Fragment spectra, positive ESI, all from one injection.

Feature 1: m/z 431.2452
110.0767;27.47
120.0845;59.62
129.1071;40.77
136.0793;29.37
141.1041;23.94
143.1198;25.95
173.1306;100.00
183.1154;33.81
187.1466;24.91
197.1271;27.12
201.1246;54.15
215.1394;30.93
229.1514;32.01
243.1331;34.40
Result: Best ion formula, uncertain: C19H35N4O7+. A better scan would help confirm this. Some main peaks are unassigned, so the spectrum may be mixed. It comes off at 3.2 min.

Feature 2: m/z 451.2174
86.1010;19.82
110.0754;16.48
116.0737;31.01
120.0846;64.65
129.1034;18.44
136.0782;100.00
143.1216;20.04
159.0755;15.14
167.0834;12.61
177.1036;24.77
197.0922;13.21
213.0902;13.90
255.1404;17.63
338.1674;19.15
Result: Fragments with one fitting formula: 129.1034 C6H13N2O+. It comes off at 3.2 min.

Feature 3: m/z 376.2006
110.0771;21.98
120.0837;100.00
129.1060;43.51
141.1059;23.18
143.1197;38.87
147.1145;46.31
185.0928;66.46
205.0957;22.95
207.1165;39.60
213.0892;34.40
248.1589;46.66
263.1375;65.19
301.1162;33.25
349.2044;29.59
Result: Unassigned. It comes off at 3.1 min.

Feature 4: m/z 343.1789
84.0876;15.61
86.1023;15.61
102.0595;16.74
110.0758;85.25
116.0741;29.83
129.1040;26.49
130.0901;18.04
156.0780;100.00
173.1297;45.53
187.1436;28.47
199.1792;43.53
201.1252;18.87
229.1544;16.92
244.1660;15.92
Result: No annotation. It comes off at 3.2 min.

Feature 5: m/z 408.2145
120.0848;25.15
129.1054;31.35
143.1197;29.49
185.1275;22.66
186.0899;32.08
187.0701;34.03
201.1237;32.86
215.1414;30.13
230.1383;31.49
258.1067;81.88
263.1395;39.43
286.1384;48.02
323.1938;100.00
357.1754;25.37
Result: No confident match or formula. It comes off at 3.1 min.

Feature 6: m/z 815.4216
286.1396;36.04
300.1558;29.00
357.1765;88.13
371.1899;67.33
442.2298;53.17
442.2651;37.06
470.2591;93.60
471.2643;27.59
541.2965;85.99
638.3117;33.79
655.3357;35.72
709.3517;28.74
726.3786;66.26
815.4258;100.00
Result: Fragment formulas: 726.3786 C31H52N9O11+, 638.3117 C23H44N9O12+. Best ion formula, uncertain: C34H59N10O13+. It comes off at 3.1 min.

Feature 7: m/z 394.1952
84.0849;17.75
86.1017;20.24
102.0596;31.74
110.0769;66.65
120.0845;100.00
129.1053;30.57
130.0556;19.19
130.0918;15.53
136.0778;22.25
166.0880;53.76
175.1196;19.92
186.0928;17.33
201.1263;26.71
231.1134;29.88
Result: Fragments: 231.1134 C13H15N2O2+, 186.0928 C12H12NO+. Best ion formula, uncertain: C19H28N3O6+. Some main peaks are unassigned, so the spectrum may be mixed. It comes off at 3.3 min.

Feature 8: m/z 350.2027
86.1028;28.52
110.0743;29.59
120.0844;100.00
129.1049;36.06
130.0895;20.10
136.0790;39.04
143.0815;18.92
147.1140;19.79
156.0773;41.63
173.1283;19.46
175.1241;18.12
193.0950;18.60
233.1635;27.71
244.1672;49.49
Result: Fragments with one fitting formula: 143.0815 C6H11N2O2+. It comes off at 3.2 min.

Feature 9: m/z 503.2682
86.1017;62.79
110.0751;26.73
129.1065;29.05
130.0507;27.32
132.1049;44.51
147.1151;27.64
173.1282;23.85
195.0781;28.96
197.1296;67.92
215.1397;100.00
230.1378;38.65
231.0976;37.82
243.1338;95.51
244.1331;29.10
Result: Best ion formula, uncertain: C22H39N4O9+. It comes off at 3.2 min.
Structure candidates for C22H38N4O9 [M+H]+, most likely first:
15% CC(C)CC(N)C(=O)NC(CCC(=O)O)C(=O)NC(CCC(=O)O)C(=O)NC(CC(C)C)C(=O)O
85% something else

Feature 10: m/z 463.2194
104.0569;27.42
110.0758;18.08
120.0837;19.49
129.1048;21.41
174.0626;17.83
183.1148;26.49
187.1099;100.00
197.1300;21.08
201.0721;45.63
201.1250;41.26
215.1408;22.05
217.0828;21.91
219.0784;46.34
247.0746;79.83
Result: Main product ions: 201.1250 C9H17N2O3+, 201.0721 C4H13N2O7+. Best ion formula, uncertain: C19H35N4O7S+. It comes off at 3.2 min.
Structure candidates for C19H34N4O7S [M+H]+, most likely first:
12% CSCCC(N)C(=O)NC(CC(=O)O)C(=O)NC(C(=O)NC(C(=O)O)C(C)C)C(C)C (in silico)
88% something else

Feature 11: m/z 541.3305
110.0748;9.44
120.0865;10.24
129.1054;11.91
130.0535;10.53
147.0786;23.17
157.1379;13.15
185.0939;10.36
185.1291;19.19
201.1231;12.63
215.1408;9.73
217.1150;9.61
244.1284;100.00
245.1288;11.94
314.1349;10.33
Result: Best ion formula, uncertain: C25H45N6O7+. It comes off at 3.2 min.

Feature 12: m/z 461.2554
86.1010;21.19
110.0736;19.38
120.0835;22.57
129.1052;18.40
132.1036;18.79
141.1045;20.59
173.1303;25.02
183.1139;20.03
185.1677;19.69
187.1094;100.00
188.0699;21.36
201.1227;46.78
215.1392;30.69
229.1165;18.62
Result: Not annotated. It comes off at 3.1 min.

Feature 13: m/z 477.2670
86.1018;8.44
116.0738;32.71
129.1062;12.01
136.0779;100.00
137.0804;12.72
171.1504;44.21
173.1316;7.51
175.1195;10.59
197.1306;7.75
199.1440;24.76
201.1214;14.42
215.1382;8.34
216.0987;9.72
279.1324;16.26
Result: Fragments with one fitting formula: 171.1504 C9H19N2O+. It comes off at 3.1 min.

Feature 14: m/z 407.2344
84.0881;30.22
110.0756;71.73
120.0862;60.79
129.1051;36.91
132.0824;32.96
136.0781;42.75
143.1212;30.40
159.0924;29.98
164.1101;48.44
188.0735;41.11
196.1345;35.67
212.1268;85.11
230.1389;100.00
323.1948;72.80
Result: Fragments with one fitting formula: 159.0924 C10H11N2+. It comes off at 3.1 min.

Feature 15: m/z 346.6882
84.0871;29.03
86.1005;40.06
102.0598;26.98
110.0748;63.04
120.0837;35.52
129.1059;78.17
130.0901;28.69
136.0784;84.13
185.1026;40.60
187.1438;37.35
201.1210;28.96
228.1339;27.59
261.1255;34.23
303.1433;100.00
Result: Not annotated. It comes off at 3.3 min.

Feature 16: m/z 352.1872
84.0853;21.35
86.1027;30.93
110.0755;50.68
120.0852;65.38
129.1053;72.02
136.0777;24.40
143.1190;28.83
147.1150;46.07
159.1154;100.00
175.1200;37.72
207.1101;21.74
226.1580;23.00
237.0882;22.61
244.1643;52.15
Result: Fragments with one fitting formula: 143.1190 C7H15N2O+. It comes off at 3.3 min.

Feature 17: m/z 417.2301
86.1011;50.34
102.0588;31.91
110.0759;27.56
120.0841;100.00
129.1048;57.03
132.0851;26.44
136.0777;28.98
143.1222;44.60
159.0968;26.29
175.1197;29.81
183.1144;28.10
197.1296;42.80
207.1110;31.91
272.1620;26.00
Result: Unknown. It comes off at 3.2 min.

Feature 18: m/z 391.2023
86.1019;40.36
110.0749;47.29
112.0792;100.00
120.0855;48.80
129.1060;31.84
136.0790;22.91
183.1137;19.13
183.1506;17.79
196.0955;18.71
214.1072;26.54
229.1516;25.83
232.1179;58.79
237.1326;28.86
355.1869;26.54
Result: Neutral losses: C6H10O5 to 229.1516. It comes off at 3.2 min.

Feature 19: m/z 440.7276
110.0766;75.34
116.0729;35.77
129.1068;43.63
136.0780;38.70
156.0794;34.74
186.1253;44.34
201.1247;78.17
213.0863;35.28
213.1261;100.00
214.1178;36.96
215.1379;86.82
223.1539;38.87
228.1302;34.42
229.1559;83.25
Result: No annotation. It comes off at 3.2 min.

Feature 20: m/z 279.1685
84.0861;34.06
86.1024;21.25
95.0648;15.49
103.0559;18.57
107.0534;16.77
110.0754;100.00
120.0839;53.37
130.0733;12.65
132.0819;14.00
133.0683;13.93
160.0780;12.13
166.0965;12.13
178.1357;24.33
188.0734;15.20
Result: Best ion formula, uncertain: C15H23N2O3+. Some main peaks are unassigned, so the spectrum may be mixed. It comes off at 3.3 min.

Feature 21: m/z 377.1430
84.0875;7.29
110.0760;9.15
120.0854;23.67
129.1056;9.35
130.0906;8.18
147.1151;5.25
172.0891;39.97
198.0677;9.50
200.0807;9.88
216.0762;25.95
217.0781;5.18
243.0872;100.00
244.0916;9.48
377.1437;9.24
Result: Likely Riboflavin, Cc1cc2nc3c(=O)[nH]c(=O)nc-3n(CC(O)C(O)C(O)CO)c2cc1C (C17H20N4O6, [M+H]+). Likely class: Pteridines and derivatives. It comes off at 3.1 min.
Structure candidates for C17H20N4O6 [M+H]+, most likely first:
87% Riboflavin, Cc1cc2nc3c(=O)[nH]c(=O)nc-3n(CC(O)C(O)C(O)CO)c2cc1C
13% something else

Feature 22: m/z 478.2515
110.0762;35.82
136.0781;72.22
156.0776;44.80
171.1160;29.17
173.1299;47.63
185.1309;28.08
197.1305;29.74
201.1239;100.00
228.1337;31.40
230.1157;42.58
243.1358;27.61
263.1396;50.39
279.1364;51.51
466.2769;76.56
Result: Fragment formulas: 279.1364 C14H19N2O4+, 263.1396 C14H19N2O3+, 228.1337 C10H18N3O3+, 201.1239 C9H17N2O3+, 173.1299 C8H17N2O2+, 156.0776 C6H10N3O2+. Best ion formula, uncertain: C24H36N3O7+. It comes off at 3.3 min.

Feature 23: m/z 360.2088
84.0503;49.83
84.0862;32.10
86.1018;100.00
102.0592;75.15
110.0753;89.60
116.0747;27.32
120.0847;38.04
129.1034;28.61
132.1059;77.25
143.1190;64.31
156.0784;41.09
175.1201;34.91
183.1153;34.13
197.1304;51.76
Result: Best ion formula, uncertain: C16H30N3O6+. A better scan would help confirm this. Some main peaks are unassigned, so the spectrum may be mixed. It comes off at 3.1 min.

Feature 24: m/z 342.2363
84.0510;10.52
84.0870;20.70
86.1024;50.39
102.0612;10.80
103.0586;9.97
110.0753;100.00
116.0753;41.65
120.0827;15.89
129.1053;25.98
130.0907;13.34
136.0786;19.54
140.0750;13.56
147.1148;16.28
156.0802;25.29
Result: Best ion formula, uncertain: C17H32N3O4+. A better scan would help confirm this. Some main peaks are unassigned, so the spectrum may be mixed. It comes off at 3.2 min.

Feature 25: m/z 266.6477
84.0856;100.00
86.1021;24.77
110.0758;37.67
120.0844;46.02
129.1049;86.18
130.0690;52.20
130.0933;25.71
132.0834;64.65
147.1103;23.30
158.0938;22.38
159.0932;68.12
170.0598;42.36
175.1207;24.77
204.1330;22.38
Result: No confident match or formula. It comes off at 3.2 min.

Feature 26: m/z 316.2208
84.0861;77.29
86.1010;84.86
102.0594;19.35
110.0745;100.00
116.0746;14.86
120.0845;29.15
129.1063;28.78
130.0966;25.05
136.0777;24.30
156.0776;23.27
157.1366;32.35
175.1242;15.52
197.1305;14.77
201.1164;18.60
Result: Unknown. It comes off at 3.3 min.

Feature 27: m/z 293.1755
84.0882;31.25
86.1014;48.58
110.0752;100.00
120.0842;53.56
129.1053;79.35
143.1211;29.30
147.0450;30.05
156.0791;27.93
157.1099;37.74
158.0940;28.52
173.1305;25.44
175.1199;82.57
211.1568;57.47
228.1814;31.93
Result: Not annotated. It comes off at 3.2 min.

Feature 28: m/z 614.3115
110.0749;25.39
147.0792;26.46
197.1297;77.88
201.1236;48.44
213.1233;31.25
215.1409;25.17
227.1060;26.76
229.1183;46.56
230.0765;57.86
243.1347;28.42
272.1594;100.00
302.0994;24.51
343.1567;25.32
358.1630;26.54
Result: Likely formula C26H43N7O10 ([M+H]+, ion C26H44N7O10+). A better scan would help confirm this. It comes off at 3.2 min.

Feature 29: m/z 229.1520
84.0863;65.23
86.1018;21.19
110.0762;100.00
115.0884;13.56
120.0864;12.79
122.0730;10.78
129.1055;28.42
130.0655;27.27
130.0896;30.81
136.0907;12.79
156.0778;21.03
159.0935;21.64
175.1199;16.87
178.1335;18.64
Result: No annotation. It comes off at 3.2 min.

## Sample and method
Organism or sample type: Mus musculus
Mass spectrometer: maXis 4G
Preparation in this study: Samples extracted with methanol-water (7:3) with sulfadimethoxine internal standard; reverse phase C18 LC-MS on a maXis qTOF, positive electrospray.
Treatment: PLT bile acid gavage
Extract: methanol-water (7:3)
Material: jejunum
Data set: Bile acids gavage experiment
Tags: bile acids, mice
Accession: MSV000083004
